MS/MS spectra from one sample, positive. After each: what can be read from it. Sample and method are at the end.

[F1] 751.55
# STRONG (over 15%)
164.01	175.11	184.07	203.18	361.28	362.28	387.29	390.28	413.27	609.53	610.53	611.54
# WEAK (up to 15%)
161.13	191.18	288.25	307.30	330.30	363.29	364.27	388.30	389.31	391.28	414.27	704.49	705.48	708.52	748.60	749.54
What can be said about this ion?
Ion formula probably C43H77NO7P+. The selected precursor is its M+1 isotope peak. It comes off at 9.2 min.

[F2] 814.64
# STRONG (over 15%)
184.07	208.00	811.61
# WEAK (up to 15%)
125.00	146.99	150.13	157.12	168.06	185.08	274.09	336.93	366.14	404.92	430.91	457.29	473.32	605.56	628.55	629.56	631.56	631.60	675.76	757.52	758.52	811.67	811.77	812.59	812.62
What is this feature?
Likely formula C46H88NO8P ([M+H]+, ion C46H89NO8P+). It comes off at 9.3 min.

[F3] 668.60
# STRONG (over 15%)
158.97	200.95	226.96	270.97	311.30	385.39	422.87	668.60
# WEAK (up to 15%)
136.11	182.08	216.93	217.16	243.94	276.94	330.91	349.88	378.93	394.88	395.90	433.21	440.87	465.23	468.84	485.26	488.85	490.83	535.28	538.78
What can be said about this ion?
Reads as inorganic or metal-containing ion. It comes off at 9.8 min.

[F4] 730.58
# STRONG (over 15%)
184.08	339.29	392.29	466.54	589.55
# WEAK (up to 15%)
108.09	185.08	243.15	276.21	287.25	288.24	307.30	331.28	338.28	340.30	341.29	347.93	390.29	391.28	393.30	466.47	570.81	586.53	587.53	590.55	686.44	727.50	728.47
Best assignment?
Ion formula probably C41H81NO7P+. This scan alone may not settle the call. It comes off at 9.9 min.

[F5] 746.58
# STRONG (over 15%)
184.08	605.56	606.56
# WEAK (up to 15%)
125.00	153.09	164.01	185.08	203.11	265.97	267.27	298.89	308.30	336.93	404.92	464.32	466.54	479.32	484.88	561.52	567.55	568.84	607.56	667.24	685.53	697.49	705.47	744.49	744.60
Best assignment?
Ion formula probably C41H81NO8P+. It comes off at 10.1 min.

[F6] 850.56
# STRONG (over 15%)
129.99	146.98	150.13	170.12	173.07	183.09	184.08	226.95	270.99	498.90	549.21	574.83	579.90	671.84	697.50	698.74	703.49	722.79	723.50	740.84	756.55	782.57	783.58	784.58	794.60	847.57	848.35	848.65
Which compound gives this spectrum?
Ion formula probably C45H82NNaO10P+. This ion alone may not settle the call. It comes off at 10.2 min.

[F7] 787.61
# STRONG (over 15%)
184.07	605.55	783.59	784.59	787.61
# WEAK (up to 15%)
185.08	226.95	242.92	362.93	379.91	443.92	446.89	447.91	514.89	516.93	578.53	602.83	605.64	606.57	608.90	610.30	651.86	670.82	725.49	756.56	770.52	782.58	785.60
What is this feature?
Ion formula probably C44H85NO8P+. The selected precursor is its M+1 isotope peak. It comes off at 10.5 min.

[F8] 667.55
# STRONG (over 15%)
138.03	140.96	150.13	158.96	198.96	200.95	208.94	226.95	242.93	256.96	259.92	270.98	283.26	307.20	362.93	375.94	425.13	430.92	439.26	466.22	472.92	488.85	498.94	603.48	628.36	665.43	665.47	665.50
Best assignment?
Reads as inorganic or metal-containing ion. It comes off at 11.9 min.

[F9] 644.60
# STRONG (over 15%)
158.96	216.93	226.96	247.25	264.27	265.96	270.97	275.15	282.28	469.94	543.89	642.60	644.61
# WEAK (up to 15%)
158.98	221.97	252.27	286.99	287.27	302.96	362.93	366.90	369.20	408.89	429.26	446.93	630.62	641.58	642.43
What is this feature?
Reads as inorganic or metal-containing ion. It comes off at 12.7 min.

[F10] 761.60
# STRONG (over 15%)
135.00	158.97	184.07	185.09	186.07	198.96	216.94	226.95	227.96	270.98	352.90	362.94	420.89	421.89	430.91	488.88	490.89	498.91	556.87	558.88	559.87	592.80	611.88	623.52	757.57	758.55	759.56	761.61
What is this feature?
Ion formula probably C42H83NO8P+. The selected precursor is its M+1 isotope peak. It comes off at 13.0 min.

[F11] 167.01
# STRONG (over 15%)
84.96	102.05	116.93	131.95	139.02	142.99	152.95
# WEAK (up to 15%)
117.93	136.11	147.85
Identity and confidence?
Reads as inorganic or metal-containing ion. It comes off at 13.6 min.

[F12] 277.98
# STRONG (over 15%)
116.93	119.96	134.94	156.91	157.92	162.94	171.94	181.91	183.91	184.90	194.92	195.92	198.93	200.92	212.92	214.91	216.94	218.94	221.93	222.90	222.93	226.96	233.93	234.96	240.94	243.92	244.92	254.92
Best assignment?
Reads as inorganic or metal-containing ion. It comes off at 13.8 min.

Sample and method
Source: Homo sapiens
MS platform: maXis
Extract: ethyl acetate then methanol
Material: sputum
Clinical group: cystic fibrosis
Method: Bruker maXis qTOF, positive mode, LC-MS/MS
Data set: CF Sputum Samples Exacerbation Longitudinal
